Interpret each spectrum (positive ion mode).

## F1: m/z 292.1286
25-100% at m/z 188.0708 [C11H10NO2+],205.0974 [C11H13N2O2+ (C3H5NO2 lost)].
0-25% at m/z 60.0449 [C2H6NO+],70.0655 [C4H8N+],86.0966 [C5H12N+],115.0503 [C4H7N2O2+],130.0652 [C9H8N+],132.0809 [C9H10N+],146.0602 [C9H8NO+],159.0920 [C10H11N2+],187.0868 [C11H11N2O+],189.0742,206.1009,246.1236 [C13H16N3O2+ (CH2O2 lost)],292.1289 [C14H18N3O4+ (precursor)].
-> [M+H]+ of C14H17N3O4; probably NC(CO)C(=O)NC(Cc1c[nH]c2ccccc12)C(=O)O or a near isomer. Likely class: Carboxylic acids and derivatives. Estimated probability 0.73. Retention time: 1.5 min.
Ranked candidates for C14H17N3O4 [M+H]+: NC(CO)C(=O)NC(Cc1c[nH]c2ccccc12)C(=O)O: 73%; other: 27%

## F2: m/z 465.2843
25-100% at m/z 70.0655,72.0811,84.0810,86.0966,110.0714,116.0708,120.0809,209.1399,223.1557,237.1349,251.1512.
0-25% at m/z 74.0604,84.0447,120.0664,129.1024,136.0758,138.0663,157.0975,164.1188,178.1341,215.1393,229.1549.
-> Small ions: 116.0708 C5H10NO2+, 86.0966 C5H12N+, 84.0810 C5H10N+, 84.0447 C4H6NO+, 74.0604 C3H8NO+, 72.0811 C4H10N+, 70.0655 C4H8N+. No confident formula. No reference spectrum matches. Retention time: 1.7 min.

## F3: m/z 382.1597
25-100% at m/z 74.0604 [C3H8NO+],120.0809,126.0551 [C6H8NO2+],154.0501 [C7H8NO3+],166.0865 [C9H12NO2+],171.0767 [C7H11N2O3+],189.0872 [C7H13N2O4+],217.0823 [C8H13N2O5+],237.1237 [C12H17N2O3+].
0-25% at m/z 60.0449 [C2H6NO+],70.0655 [C4H8N+],72.0812 [C4H10N+],84.0447 [C4H6NO+],84.0810 [C5H10N+],86.0966 [C5H12N+],101.0711 [C4H9N2O+],102.0551 [C4H8NO2+],110.0714 [C5H8N3+],116.0706 [C5H10NO2+],129.0659 [C5H9N2O2+],136.0759 [C8H10NO+],144.0656 [C6H10NO3+].
-> [M+H]+ of C17H23N3O7; a weak lead is Asp-Thr-Phe, CC(O)C(NC(=O)C(N)CC(=O)O)C(=O)NC(Cc1ccccc1)C(=O)O or something close to it. Likely class: Polypeptides. Estimated probability 0.52. Retention time: 1.5 min.
Ranked candidates for C17H23N3O7 [M+H]+: Thr-Asp-Phe, CC(O)C(N)C(=O)NC(CC(=O)O)C(=O)NC(Cc1ccccc1)C(=O)O: 13%; Asp-Thr-Phe, CC(O)C(NC(=O)C(N)CC(=O)O)C(=O)NC(Cc1ccccc1)C(=O)O: 5%; other: 82%

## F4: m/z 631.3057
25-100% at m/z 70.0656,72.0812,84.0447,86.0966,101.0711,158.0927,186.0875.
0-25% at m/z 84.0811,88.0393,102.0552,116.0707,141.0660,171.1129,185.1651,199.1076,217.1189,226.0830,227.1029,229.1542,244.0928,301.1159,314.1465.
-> Small ions: 141.0660 C6H9N2O2+, 116.0707 C5H10NO2+, 102.0552 C4H8NO2+, 101.0711 C4H9N2O+, 88.0393 C3H6NO2+, 86.0966 C5H12N+, 84.0811 C5H10N+, 84.0447 C4H6NO+, 72.0812 C4H10N+, 70.0656 C4H8N+. No confident formula. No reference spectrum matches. Retention time: 1.6 min.

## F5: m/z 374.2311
25-100% at m/z 86.0966 [C5H12N+],199.1807 [C11H23N2O+].
0-25% at m/z 70.0655 [C4H8N+],72.0812 [C4H10N+],84.0810 [C5H10N+],87.0999,116.0707 [C5H10NO2+],129.1024 [C6H13N2O+],148.0606 [C5H10NO4+],173.1286 [C8H17N2O2+],200.1842,201.1235 [C9H17N2O3+],227.1759 [C12H23N2O2+],261.1446 [C11H21N2O5+].
-> [M+H]+ of C17H31N3O6; a weak lead is Ile-Ile-Glu, CCC(C)C(N)C(=O)NC(C(=O)NC(CCC(=O)O)C(=O)O)C(C)CC or something close to it. Estimated probability 0.51. Retention time: 1.6 min.
Ranked candidates for C17H31N3O6 [M+H]+: Ile-Ile-Glu, CCC(C)C(N)C(=O)NC(C(=O)NC(CCC(=O)O)C(=O)O)C(C)CC: 16%; Leu-Leu-Glu, CC(C)CC(N)C(=O)NC(CC(C)C)C(=O)NC(CCC(=O)O)C(=O)O: 10%; Ile-Leu-Glu, CCC(C)C(N)C(=O)NC(CC(C)C)C(=O)NC(CCC(=O)O)C(=O)O: 7%; Leu-Ile-Glu, CCC(C)C(NC(=O)C(N)CC(C)C)C(=O)NC(CCC(=O)O)C(=O)O: 5%; other: 62%

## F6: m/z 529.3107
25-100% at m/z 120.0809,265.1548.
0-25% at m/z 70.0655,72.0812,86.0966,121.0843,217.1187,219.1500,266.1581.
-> Small ions: 86.0966 C5H12N+, 72.0812 C4H10N+, 70.0655 C4H8N+. No confident formula. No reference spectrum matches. Retention time: 1.6 min.

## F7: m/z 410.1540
25-100% at m/z 70.0655 [C4H8N+],84.0446 [C4H6NO+],86.0966 [C5H12N+],102.0551 [C4H8NO2+],120.0810,166.0865 [C9H12NO2+],181.0610 [C8H9N2O3+],217.0823 [C8H13N2O5+],245.0770 [C9H13N2O6+].
0-25% at m/z 72.0811 [C4H10N+],84.0810 [C5H10N+],86.0603 [C4H8NO+],88.0395 [C3H6NO2+],110.0714 [C5H8N3+],116.0708 [C5H10NO2+],136.0758 [C8H10NO+],157.0609 [C6H9N2O3+],172.0604 [C7H10NO4+],199.0715 [C8H11N2O4+],213.1238 [C10H17N2O3+],218.0855,325.2017.
-> Tentative composition C18H24N3O8+. A better scan would help confirm this. Estimated probability 0.61. Retention time: 1.7 min.
Ranked candidates for C18H23N3O8 [M+H]+: Asp-Glu-Phe, NC(CC(=O)O)C(=O)NC(CCC(=O)O)C(=O)NC(Cc1ccccc1)C(=O)O: 33%; other: 67%

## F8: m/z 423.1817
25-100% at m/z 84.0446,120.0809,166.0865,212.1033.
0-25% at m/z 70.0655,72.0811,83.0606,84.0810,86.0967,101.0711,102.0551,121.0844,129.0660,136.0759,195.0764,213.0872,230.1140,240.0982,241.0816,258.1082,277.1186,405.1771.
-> Small ions: 129.0660 C5H9N2O2+, 102.0551 C4H8NO2+, 101.0711 C4H9N2O+, 86.0967 C5H12N+, 84.0810 C5H10N+, 84.0446 C4H6NO+, 83.0606 C4H7N2+, 72.0811 C4H10N+, 70.0655 C4H8N+. No confident formula. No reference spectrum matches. Retention time: 1.6 min.

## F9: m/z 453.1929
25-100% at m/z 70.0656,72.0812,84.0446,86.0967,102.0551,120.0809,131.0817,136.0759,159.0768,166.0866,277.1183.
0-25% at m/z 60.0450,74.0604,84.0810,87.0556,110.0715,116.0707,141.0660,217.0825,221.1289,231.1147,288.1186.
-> Small ions: 141.0660 C6H9N2O2+, 116.0707 C5H10NO2+, 102.0551 C4H8NO2+, 87.0556 C3H7N2O+, 86.0967 C5H12N+, 84.0810 C5H10N+, 84.0446 C4H6NO+, 74.0604 C3H8NO+, 72.0812 C4H10N+, 70.0656 C4H8N+, 60.0450 C2H6NO+. No confident formula. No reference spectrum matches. Retention time: 1.7 min.

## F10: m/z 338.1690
25-100% at m/z 70.0655 [C4H8N+],72.0812 [C4H10N+],74.0604 [C3H8NO+],84.0810 [C5H10N+],86.0966 [C5H12N+],100.0758 [C5H10NO+],120.0810,145.0973 [C6H13N2O2+],166.0865 [C9H12NO2+],173.0924 [C7H13N2O3+],338.1689 [C16H24N3O5+ (precursor)].
0-25% at m/z 84.0446 [C4H6NO+],101.0711 [C4H9N2O+],110.0602 [C6H8NO+],110.0714 [C5H8N3+],116.0708 [C5H10NO2+],127.0867 [C6H11N2O+],129.1023 [C6H13N2O+],130.0863 [C6H12NO2+],136.0759 [C8H10NO+],143.1182 [C7H15N2O+],241.1158.
-> [M+H]+ of C16H23N3O5; a weak lead is Thr-Ala-Phe, CC(NC(=O)C(N)C(C)O)C(=O)NC(Cc1ccccc1)C(=O)O or something close to it. Estimated probability 0.52. Retention time: 1.6 min.
Ranked candidates for C16H23N3O5 [M+H]+: Thr-Ala-Phe, CC(NC(=O)C(N)C(C)O)C(=O)NC(Cc1ccccc1)C(=O)O: 27%; Ala-Thr-Phe, CC(N)C(=O)NC(C(=O)NC(Cc1ccccc1)C(=O)O)C(C)O: 5%; other: 68%

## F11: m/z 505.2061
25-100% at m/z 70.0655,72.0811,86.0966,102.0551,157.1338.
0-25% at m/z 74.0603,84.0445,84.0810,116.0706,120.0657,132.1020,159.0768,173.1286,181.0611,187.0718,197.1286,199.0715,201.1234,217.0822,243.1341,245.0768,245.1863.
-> Small ions: 116.0706 C5H10NO2+, 102.0551 C4H8NO2+, 86.0966 C5H12N+, 84.0810 C5H10N+, 84.0445 C4H6NO+, 74.0603 C3H8NO+, 72.0811 C4H10N+, 70.0655 C4H8N+. Candidate ion formulas, none certain: C21H33N2O12+ (100% of fragment height). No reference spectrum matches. Retention time: 1.6 min.

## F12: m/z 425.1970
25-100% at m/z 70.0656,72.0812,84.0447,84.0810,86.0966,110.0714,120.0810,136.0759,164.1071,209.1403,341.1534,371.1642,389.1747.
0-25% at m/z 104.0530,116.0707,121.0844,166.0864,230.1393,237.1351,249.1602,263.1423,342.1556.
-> Neutral losses: 2 H2O to 389.1747, 3 H2O to 371.1642. Small ions: 116.0707 C5H10NO2+, 86.0966 C5H12N+, 84.0810 C5H10N+, 84.0447 C4H6NO+, 72.0812 C4H10N+, 70.0656 C4H8N+. Candidate ion formulas, none certain: C26H25N4O2+ (92% of fragment height). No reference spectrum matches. Retention time: 1.5 min.

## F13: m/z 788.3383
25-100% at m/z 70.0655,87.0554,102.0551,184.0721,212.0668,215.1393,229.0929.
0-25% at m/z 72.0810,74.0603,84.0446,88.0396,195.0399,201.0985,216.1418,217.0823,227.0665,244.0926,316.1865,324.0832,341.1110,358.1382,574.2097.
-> Small ions: 102.0551 C4H8NO2+, 88.0396 C3H6NO2+, 87.0554 C3H7N2O+, 84.0446 C4H6NO+, 74.0603 C3H8NO+, 72.0810 C4H10N+, 70.0655 C4H8N+. No confident formula. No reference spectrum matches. Retention time: 1.5 min.

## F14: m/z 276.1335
25-100% at m/z 188.0708 [C11H10NO2+ (C3H8N2O lost)],205.0974 [C11H13N2O2+ (C3H5NO lost)].
0-25% at m/z 70.0655 [C4H8N+],86.0966 [C5H12N+],88.0395 [C3H6NO2+],99.0554 [C4H7N2O+],130.0653 [C9H8N+],132.0809 [C9H10N+],146.0601 [C9H8NO+],159.0918 [C10H11N2+],187.0867 [C11H11N2O+ (C3H7NO2 lost)],189.0741,206.1008,230.1373,276.1340 [C14H18N3O3+ (precursor)].
-> [M+H]+ of C14H17N3O3; probably Alanyl-tryptophan, CC(N)C(=O)NC(Cc1c[nH]c2ccccc12)C(=O)O or a near isomer. Likely class: Carboxylic acids and derivatives. Estimated probability 0.73. Retention time: 1.6 min.
Ranked candidates for C14H17N3O3 [M+H]+: Alanyl-tryptophan, CC(N)C(=O)NC(Cc1c[nH]c2ccccc12)C(=O)O: 73%; other: 27%

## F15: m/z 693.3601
25-100% at m/z 70.0655 [C4H8N+],72.0812 [C4H10N+],110.0714 [C5H8N3+],156.0770 [C6H10N3O2+],227.1030,235.1194,253.1297,350.1826.
0-25% at m/z 74.0604 [C3H8NO+],84.0811 [C5H10N+],86.0967 [C5H12N+],98.0603 [C5H8NO+],116.0706 [C5H10NO2+],126.0550 [C6H8NO2+],157.0807,195.1129 [C10H15N2O2+],209.0923 [C10H13N2O3+],213.1234 [C10H17N2O3+],326.1710,344.1833,351.1863.
-> Tentative composition C31H49N8O10+. Estimated probability 0.82. Retention time: 1.7 min.

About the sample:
Organism or sample type: Mus musculus
Acquired on: Q Exactive
Study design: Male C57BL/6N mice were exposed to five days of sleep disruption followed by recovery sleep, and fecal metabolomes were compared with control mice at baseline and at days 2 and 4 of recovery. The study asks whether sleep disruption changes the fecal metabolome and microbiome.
Run details: strain: C57BL/6N; material: feces; method: C18 UHPLC, Q Exactive, positive mode
Data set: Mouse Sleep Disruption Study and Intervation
Tags: Sleep Disruption
